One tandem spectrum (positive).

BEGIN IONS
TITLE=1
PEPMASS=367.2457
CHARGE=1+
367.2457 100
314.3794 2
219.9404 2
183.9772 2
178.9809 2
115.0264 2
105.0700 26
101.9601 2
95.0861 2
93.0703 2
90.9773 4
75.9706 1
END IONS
A weak lead: FA 18:1;O3 methyl ester, C19H36O5, [M+Na]+. This ion alone may not settle the call. (p = 0.61). RT = 4.4 min

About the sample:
Organism or sample type: Zea mays
Instrument: Q-Exactive
Study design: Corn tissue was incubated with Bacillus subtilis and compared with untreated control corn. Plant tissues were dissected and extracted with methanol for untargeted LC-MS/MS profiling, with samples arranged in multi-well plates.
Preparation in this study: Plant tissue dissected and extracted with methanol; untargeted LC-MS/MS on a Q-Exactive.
Material: corn plant tissue
Extract: methanol
Treatment: untreated control
Title: Corn-Bacillus Interaction V
Repository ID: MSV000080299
